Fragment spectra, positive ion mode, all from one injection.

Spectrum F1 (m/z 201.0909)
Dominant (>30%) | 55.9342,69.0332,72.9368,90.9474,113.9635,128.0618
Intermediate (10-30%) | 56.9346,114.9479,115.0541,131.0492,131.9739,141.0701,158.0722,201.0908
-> Ion formula C13H13O2+; adduct and structure open. This scan alone may not settle the call. Much of the strong signal is not assigned to this ion. It comes off at 11.2 min.

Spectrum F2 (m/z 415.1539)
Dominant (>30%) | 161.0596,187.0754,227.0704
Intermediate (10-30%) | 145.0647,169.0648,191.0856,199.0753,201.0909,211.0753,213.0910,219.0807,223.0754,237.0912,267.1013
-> Tentative composition C26H23O5+. It comes off at 11.3 min.
Peak assignments: 267.1013 C17H15O3+ | 237.0912 C16H13O2+ | 227.0704 C14H11O3+ | 223.0754 C15H11O2+ | 219.0807 C16H11O+ | 213.0910 C14H13O2+ | 211.0753 C14H11O2+ | 201.0909 C13H13O2+ | 199.0753 C13H11O2+ | 191.0856 C15H11+ | 187.0754 C12H11O2+ | 169.0648 C12H9O+ | 161.0596 C10H9O2+ | 145.0647 C10H9O+

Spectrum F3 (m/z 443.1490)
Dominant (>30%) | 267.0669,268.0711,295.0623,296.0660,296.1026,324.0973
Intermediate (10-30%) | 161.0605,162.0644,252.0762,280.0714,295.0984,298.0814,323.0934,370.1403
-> Tentative composition C27H23O6+. This scan alone may not settle the call. It comes off at 11.3 min.

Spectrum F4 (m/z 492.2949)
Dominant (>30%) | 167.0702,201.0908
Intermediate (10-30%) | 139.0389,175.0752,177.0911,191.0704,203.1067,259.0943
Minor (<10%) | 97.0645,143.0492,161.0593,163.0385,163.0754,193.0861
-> Fragments with one fitting formula: 167.0702 C9H11O3+, 139.0389 C7H7O3+, 97.0645 C6H9O+. It comes off at 11.2 min.

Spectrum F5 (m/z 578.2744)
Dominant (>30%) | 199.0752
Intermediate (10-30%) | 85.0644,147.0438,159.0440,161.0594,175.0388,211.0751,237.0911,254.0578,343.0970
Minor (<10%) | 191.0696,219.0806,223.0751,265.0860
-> Fragments with one fitting formula: 85.0644 C5H9O+. It comes off at 11.2 min.

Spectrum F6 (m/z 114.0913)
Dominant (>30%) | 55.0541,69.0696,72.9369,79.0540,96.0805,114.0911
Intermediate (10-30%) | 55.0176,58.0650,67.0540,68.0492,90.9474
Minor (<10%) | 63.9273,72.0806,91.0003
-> Likely formula C6H11NO ([M+H]+, ion C6H12NO+). It comes off at 11.1 min.
Peak assignments: 114.0911 C6H12NO+ precursor | 96.0805 C6H10N+ loss of H2O | 79.0540 C6H7+ loss of H2O + NH3 | 72.0806 C4H10N+ loss of C2H2O | 69.0696 C5H9+ loss of CH3NO | 68.0492 C4H6N+ loss of C2H6O | 67.0540 C5H7+ loss of CH5NO | 58.0650 C3H8N+ loss of C3H4O | 55.0541 C4H7+ loss of C2H5NO | 55.0176 C3H3O+ loss of C3H9N
Candidates, with the chance of each: 12% Caprolactam, OC1=NCCCCC1 as [M+H]+ | 4% Aminocaproic acid, NCCCCCC(=O)O as [M+H-H2O]+ | 4% Leucine, CC(C)CC(N)C(=O)O as [M+H-H2O]+ | 3% 3-iminohexan-2-one, CCCC(=N)C(C)=O as [M+H]+ | 77% other

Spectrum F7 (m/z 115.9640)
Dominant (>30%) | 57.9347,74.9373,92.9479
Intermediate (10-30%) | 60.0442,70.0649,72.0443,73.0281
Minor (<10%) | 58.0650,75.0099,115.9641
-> Reads as nickel adduct ion (NiC2H4NO+). It comes off at 11.2 min.

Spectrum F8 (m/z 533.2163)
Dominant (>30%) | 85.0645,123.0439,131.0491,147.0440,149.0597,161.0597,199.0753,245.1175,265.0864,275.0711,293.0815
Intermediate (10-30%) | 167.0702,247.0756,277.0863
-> Fragments with one fitting formula: 167.0702 C9H11O3+, 123.0439 C7H7O2+, 85.0645 C5H9O+. It comes off at 11.2 min.

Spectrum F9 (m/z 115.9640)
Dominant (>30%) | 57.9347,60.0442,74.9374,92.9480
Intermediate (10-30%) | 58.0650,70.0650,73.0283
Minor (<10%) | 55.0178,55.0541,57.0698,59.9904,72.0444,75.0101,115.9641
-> Reads as nickel adduct ion (NiC2H4NO+). It comes off at 11.3 min.

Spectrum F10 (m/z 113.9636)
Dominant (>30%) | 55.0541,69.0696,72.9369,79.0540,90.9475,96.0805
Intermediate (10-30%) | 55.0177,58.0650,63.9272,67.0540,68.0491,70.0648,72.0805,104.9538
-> No annotation. It comes off at 11.2 min.

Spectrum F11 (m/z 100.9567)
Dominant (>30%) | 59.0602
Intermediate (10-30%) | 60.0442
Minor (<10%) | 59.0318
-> Unassigned. It comes off at 11.2 min.

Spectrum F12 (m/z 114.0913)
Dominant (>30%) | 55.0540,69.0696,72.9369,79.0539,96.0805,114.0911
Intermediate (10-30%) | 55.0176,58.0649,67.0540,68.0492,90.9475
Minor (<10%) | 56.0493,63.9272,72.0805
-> Likely formula C6H11NO ([M+H]+, ion C6H12NO+). It comes off at 11.2 min.
Peak assignments: 114.0911 C6H12NO+ precursor | 96.0805 C6H10N+ loss of H2O | 79.0539 C6H7+ loss of H2O + NH3 | 72.0805 C4H10N+ loss of C2H2O | 69.0696 C5H9+ loss of CH3NO | 68.0492 C4H6N+ loss of C2H6O | 67.0540 C5H7+ loss of CH5NO | 58.0649 C3H8N+ loss of C3H4O | 56.0493 C3H6N+ loss of C3H6O | 55.0540 C4H7+ loss of C2H5NO | 55.0176 C3H3O+ loss of C3H9N
Candidates, with the chance of each: 12% Caprolactam, OC1=NCCCCC1 as [M+H]+ | 4% Aminocaproic acid, NCCCCCC(=O)O as [M+H-H2O]+ | 4% Leucine, CC(C)CC(N)C(=O)O as [M+H-H2O]+ | 3% 3-iminohexan-2-one, CCCC(=N)C(C)=O as [M+H]+ | 77% other

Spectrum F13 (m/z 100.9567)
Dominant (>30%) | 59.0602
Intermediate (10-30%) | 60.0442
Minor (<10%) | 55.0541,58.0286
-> No annotation. It comes off at 11.3 min.

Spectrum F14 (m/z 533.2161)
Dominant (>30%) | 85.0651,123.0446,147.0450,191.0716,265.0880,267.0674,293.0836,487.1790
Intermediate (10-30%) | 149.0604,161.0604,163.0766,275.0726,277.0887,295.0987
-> Fragments with one fitting formula: 85.0651 C5H9O+. It comes off at 11.2 min.

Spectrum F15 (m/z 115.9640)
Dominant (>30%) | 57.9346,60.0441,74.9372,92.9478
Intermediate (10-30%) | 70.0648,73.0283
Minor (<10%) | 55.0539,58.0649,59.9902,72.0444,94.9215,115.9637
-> Reads as nickel adduct ion (NiC2H4NO+). It comes off at 11.3 min.

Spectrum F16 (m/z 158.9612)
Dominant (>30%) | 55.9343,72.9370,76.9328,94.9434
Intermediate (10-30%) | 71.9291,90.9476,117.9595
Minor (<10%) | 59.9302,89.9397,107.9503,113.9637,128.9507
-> Likely inorganic or metal-containing ion. It comes off at 11.1 min.

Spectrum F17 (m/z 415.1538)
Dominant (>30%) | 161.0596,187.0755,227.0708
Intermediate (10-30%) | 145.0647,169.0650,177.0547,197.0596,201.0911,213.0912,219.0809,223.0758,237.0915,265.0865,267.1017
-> Tentative composition C26H23O5+. It comes off at 11.2 min.
Peak assignments: 267.1017 C17H15O3+ | 223.0758 C15H11O2+ | 213.0912 C14H13O2+ | 201.0911 C13H13O2+ | 197.0596 C13H9O2+ | 187.0755 C12H11O2+ | 177.0547 C10H9O3+ | 169.0650 C12H9O+ | 161.0596 C10H9O2+ | 145.0647 C10H9O+

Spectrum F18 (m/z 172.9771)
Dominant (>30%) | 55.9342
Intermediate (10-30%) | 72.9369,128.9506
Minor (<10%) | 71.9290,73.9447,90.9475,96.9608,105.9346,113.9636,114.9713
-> Likely inorganic or metal-containing ion. It comes off at 11.3 min.

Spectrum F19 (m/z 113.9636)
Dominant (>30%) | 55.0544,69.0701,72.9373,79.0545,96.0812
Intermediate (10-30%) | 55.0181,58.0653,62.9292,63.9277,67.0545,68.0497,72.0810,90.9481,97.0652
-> No annotation. It comes off at 11.1 min.

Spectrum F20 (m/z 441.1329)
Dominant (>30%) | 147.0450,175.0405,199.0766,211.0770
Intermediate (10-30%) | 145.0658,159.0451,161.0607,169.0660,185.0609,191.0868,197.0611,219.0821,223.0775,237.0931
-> Reads as calcium adduct ion (CaC15H31NO9S+). It comes off at 11.2 min.

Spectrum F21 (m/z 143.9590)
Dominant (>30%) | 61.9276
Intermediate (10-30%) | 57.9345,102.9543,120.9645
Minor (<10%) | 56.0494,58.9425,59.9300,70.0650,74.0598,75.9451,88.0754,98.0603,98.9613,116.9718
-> Likely inorganic or metal-containing ion. It comes off at 11.2 min.

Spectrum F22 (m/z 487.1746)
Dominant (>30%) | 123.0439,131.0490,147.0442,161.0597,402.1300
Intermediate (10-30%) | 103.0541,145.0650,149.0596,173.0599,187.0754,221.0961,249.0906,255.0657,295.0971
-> Fragments with one fitting formula: 123.0439 C7H7O2+, 103.0541 C8H7+. It comes off at 11.1 min.

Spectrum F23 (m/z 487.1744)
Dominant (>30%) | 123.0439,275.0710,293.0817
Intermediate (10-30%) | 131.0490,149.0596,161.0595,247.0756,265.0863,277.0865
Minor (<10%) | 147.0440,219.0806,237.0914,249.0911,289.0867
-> Reads as calcium adduct ion (CaC17H37NO10S+). It comes off at 11.2 min.

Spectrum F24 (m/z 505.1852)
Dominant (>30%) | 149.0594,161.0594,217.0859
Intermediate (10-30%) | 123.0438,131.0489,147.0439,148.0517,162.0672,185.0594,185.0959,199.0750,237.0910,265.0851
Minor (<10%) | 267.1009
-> Reads as calcium adduct ion (CaC17H39NO11S+). It comes off at 11.1 min.

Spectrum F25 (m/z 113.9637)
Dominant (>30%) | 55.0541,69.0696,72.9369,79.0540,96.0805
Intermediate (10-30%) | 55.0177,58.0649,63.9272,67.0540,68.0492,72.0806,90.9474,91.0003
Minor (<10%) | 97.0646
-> No confident match or formula. It comes off at 11.1 min.

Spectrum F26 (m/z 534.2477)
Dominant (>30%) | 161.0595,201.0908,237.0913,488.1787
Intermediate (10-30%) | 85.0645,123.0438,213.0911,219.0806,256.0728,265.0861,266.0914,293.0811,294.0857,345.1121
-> Fragments with one fitting formula: 123.0438 C7H7O2+, 85.0645 C5H9O+. It comes off at 11.2 min.

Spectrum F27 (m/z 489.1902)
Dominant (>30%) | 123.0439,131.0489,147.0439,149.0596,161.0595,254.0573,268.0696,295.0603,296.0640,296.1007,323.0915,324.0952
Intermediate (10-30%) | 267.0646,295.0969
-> Fragments with one fitting formula: 123.0439 C7H7O2+. Candidate ion formulas, none certain: C24H34NaO7S+, score 0.10. It comes off at 11.3 min.

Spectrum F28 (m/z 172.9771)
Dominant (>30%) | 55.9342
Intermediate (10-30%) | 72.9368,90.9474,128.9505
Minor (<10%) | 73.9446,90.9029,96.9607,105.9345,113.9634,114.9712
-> Likely inorganic or metal-containing ion. It comes off at 11.1 min.

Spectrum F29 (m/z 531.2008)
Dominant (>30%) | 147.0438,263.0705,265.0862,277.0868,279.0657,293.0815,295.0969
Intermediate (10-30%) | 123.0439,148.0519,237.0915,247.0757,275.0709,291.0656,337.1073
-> Fragments with one fitting formula: 123.0439 C7H7O2+. Candidate ion formulas, none certain: C26H36NaO8S+, score 0.10. It comes off at 11.1 min.

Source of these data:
Species: Piper
MS platform: Orbitrap ID-X
Preparation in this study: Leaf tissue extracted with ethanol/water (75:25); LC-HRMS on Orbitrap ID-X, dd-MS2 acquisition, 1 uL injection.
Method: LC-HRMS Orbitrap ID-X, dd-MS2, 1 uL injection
Extract: ethanol/water 75:25
Material: leaf
Title: Piper Plants LC-HRMS Screening
